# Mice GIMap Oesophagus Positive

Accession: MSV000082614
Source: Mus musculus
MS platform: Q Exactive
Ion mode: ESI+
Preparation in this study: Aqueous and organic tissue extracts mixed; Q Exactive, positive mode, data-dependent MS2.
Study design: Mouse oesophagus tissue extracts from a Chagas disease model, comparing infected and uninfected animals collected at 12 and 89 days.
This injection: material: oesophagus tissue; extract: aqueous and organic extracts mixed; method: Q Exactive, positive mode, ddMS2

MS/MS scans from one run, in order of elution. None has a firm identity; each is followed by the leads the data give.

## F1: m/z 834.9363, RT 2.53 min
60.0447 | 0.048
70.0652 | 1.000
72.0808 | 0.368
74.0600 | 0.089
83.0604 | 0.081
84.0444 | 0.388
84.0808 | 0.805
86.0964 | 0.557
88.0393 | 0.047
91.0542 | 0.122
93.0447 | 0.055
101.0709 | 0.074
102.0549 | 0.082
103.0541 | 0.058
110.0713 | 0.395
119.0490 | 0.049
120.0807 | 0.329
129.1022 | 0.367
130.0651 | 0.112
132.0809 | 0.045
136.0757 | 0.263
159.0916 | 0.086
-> Fragments with one fitting formula: 86.0964 C5H12N+, 84.0808 C5H10N+, 70.0652 C4H8N+. Commonly read as 86.0964 (leucine or isoleucine immonium), 84.0808 (lysine or pipecolate immonium), 70.0652 (proline immonium), though other structures fit.

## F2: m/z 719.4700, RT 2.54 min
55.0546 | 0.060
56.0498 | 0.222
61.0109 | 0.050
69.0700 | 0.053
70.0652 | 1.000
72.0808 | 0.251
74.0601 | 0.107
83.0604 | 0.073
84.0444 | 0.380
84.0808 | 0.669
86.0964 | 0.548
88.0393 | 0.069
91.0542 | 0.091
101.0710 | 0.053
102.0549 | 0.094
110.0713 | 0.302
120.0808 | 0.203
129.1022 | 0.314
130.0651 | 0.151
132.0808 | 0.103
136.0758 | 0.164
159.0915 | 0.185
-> Fragments with one fitting formula: 86.0964 C5H12N+, 84.0808 C5H10N+, 70.0652 C4H8N+. Commonly read as 86.0964 (leucine or isoleucine immonium), 84.0808 (lysine or pipecolate immonium), 70.0652 (proline immonium), though other structures fit. Ranked ion formulas (unconfirmed): C36H67N2O12+, score 0.12.

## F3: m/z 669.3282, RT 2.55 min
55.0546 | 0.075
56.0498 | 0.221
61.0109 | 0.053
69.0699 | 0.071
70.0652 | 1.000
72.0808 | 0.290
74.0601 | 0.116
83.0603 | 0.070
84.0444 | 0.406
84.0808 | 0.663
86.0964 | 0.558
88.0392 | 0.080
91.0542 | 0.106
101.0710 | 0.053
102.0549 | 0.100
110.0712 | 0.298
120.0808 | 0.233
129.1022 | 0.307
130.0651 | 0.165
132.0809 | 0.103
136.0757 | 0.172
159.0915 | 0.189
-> Fragments with one fitting formula: 86.0964 C5H12N+, 84.0808 C5H10N+, 70.0652 C4H8N+. Commonly read as 86.0964 (leucine or isoleucine immonium), 84.0808 (lysine or pipecolate immonium), 70.0652 (proline immonium), though other structures fit. Ranked ion formulas (unconfirmed): C25H53N2O18+, score 0.15.

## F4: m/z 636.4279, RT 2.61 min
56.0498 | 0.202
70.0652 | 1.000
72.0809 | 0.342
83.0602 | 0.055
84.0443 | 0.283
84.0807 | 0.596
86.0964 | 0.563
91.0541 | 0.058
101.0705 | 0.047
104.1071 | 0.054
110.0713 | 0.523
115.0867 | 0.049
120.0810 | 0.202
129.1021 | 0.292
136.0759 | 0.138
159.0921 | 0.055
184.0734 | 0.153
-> Fragments with one fitting formula: 86.0964 C5H12N+, 84.0807 C5H10N+, 70.0652 C4H8N+. Commonly read as 84.0807 (lysine or pipecolate immonium), 70.0652 (proline immonium), though other structures fit.

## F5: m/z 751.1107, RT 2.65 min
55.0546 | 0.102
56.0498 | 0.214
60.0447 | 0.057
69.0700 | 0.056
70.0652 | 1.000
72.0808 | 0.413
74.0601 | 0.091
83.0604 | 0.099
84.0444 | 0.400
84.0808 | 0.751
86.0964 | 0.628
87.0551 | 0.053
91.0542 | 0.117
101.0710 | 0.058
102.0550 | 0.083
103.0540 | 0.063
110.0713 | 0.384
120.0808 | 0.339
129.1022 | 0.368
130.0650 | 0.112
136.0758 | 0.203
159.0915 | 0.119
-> Fragments with one fitting formula: 86.0964 C5H12N+, 84.0808 C5H10N+, 70.0652 C4H8N+. Commonly read as 86.0964 (leucine or isoleucine immonium), 84.0808 (lysine or pipecolate immonium), 70.0652 (proline immonium), though other structures fit.

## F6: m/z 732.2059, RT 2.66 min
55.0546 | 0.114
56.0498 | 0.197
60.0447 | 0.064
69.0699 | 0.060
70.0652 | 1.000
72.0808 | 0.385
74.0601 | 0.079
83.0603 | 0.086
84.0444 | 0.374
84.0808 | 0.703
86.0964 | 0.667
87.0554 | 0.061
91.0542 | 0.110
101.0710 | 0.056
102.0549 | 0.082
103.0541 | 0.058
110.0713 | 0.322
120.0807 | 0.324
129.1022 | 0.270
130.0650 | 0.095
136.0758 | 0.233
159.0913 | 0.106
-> Fragments with one fitting formula: 86.0964 C5H12N+, 84.0808 C5H10N+, 70.0652 C4H8N+. Commonly read as 84.0808 (lysine or pipecolate immonium), 70.0652 (proline immonium), though other structures fit.

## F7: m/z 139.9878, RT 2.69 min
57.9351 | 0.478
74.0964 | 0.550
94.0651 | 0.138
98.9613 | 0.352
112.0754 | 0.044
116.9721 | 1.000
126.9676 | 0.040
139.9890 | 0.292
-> Unassigned.

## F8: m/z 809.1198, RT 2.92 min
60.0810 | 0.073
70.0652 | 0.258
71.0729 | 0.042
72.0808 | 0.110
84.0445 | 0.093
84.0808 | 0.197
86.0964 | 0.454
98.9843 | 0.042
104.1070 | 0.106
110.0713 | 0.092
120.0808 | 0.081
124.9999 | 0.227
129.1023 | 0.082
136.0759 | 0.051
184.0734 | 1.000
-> Fragments with one fitting formula: 86.0964 C5H12N+, 84.0808 C5H10N+, 70.0652 C4H8N+. Commonly read as 84.0808 (lysine or pipecolate immonium), 70.0652 (proline immonium), though other structures fit.

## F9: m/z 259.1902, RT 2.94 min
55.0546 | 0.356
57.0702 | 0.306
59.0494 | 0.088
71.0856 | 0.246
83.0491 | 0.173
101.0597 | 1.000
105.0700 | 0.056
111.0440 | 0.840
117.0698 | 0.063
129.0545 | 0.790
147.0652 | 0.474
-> Likely Mono(2-ethylhexyl) adipate, CCCCC(CC)COC(=O)CCCCC(=O)O or a close isomer (C14H26O4, [M+H]+). Likely class: Fatty Acyls. (p = 0.82).
Possible structures for C14H26O4 [M+H]+ (probability): Mono(2-ethylhexyl) adipate, CCCCC(CC)COC(=O)CCCCC(=O)O (0.40); Diisobutyl adipate, CC(C)COC(=O)CCCCC(=O)OCC(C)C (0.04); none of these (0.56)

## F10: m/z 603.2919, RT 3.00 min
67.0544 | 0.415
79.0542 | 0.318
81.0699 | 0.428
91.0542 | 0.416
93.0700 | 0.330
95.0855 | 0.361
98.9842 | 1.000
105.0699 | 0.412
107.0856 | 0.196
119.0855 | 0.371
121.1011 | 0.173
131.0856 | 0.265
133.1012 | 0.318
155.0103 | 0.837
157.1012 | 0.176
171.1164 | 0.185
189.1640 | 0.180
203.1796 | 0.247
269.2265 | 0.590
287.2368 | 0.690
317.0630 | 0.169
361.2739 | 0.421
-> Ion formula probably C29H48O11P+. (p = 0.69)

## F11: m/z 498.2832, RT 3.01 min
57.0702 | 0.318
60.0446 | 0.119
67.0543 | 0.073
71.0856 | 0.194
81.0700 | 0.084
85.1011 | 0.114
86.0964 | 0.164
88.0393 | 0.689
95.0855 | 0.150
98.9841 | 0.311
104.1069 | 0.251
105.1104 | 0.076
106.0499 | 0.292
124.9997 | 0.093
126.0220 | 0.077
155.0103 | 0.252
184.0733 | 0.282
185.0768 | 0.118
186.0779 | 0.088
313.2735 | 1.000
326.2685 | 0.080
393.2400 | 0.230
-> A weak lead: LPS 16:0, C22H44NO9P, [M+H]+. (p = 0.60)

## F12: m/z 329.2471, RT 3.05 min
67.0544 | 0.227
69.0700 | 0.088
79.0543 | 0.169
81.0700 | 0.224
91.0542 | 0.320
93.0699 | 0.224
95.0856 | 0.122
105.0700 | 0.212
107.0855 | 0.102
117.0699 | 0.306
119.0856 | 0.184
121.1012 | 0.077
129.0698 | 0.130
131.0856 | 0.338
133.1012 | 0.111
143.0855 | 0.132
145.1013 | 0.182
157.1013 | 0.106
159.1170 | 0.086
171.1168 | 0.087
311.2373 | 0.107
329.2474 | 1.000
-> Neutral losses: H2O to 311.2373. Probably FA 22:5;O, C22H34O3, as [M+H-H2O]+. (p = 0.82)

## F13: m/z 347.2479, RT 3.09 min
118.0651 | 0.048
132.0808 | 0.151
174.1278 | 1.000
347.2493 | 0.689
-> Likely 2,2,4-Trimethyl-1,2-dihydroquinoline, CC1=CC(C)(C)Nc2ccccc21 (C12H15N, [2M+H]+). Another ion of the same compound would help confirm this. (p = 0.74)

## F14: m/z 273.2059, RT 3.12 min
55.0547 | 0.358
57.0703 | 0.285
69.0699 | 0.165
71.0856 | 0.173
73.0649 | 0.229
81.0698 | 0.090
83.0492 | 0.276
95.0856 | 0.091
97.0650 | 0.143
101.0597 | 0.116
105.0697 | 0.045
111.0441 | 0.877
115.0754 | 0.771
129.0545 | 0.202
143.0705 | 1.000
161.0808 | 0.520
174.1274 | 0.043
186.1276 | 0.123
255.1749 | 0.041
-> [M+H]+ of C15H28O4; a weak lead is 1-O-ethyl 6-O-heptyl hexanedioate, CCCCCCCOC(=O)CCCCC(=O)OCC or something close to it. (p = 0.50)

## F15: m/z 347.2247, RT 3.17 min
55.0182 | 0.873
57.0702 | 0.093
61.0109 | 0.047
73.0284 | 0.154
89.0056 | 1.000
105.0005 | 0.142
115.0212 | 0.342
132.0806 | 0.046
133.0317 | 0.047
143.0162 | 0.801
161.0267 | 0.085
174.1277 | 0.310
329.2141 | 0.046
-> [M+H]+ of C18H34O4S; a weak lead is 3-(3-dodecoxy-3-oxopropyl)sulfanylpropanoic acid, CCCCCCCCCCCCOC(=O)CCSCCC(=O)O or something close to it. Likely class: Carboxylic acids and derivatives. (p = 0.65).
Possible structures for C18H34O4S [M+H]+ (probability): 3-(3-dodecoxy-3-oxopropyl)sulfanylpropanoic acid, CCCCCCCCCCCCOC(=O)CCSCCC(=O)O (0.65); none of these (0.35)

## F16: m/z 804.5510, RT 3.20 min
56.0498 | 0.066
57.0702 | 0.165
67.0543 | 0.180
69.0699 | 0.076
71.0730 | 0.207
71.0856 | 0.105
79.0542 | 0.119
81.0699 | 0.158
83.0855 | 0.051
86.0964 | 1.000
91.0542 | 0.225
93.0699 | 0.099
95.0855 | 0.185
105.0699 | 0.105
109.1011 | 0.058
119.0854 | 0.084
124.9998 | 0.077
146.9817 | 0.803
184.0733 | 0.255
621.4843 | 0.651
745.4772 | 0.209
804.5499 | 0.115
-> Neutral losses: C3H9N to 745.4772. Main product ions: 146.9817 C2H5NaO4P+, 91.0542 C7H7+, 86.0964 C5H12N+. A weak lead: PC 36:4, C44H80NO8P, [M+Na]+. (p = 0.58)

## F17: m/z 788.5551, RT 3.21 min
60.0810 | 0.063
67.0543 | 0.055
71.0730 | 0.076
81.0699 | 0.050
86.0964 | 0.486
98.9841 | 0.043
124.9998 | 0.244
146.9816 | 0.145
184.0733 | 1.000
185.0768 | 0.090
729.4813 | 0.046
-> Ion formula probably C44H80NNaO7P+. Likely class: Glycerophospholipids. (p = 0.89)

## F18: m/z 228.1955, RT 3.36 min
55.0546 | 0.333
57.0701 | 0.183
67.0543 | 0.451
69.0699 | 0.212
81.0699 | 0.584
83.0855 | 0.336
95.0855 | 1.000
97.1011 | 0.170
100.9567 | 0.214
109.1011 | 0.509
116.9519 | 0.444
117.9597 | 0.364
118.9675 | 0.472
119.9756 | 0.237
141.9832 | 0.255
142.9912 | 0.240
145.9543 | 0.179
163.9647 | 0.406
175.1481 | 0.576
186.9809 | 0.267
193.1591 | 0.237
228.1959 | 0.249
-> Neutral losses: H2O + NH3 to 193.1591. Fragments with one fitting formula: 109.1011 C8H13+, 95.0855 C7H11+, 81.0699 C6H9+. Ranked ion formulas (unconfirmed): C13H26NO2+, score 0.31.

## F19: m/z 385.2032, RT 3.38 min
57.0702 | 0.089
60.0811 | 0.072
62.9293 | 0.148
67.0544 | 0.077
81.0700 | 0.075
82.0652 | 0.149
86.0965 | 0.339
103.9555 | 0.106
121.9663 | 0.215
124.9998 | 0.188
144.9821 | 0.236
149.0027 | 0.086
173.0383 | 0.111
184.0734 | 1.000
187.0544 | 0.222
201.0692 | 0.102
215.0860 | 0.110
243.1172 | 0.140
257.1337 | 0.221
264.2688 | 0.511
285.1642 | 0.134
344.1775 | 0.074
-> Fragments with one fitting formula: 86.0965 C5H12N+, 82.0652 C5H8N+, 57.0702 C4H9+.

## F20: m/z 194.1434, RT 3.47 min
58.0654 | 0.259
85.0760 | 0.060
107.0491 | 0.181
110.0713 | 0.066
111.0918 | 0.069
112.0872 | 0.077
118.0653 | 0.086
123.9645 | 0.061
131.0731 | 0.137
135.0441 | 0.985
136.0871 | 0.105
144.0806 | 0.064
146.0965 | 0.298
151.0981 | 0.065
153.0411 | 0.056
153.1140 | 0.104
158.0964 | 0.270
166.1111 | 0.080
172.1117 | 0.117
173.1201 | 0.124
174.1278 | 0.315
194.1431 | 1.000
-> Fragments with one fitting formula: 58.0654 C3H8N+.

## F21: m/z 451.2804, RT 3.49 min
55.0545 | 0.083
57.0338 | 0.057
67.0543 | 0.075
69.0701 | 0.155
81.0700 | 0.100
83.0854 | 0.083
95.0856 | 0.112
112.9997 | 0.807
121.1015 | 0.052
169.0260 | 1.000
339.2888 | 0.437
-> [M+H]+ of C22H43O7P; a weak lead is CCCCCCCCC=CCCCCCCCC(=O)OCC(O)COP(=O)(O)OC or something close to it. Likely class: Glycerophospholipids. (p = 0.50).
Possible structures for C22H43O7P [M+H]+ (probability): CCCCCCCCC=CCCCCCCCC(=O)OCC(O)COP(=O)(O)OC (0.50); CCCCCCCCC=CCCCCCCCC(=O)OC(CO)COP(=O)(O)OC (0.07); none of these (0.43)

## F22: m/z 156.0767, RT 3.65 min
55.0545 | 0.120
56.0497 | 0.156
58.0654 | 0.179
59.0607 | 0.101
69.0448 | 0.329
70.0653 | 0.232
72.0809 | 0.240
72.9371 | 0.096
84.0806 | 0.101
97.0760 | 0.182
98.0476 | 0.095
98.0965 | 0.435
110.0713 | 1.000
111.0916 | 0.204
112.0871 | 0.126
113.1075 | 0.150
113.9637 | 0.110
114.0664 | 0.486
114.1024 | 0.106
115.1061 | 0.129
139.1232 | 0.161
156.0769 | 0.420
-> Neutral losses: C2H2O to 114.0664, CO2 to 112.0871, CH2O2 to 110.0713. Likely histidine, NC(Cc1c[nH]cn1)C(=O)O (C6H9N3O2, [M+H]+). (p = 0.70).
Possible structures for C6H9N3O2 [M+H]+ (probability): histidine, NC(Cc1c[nH]cn1)C(=O)O (0.70); none of these (0.30)
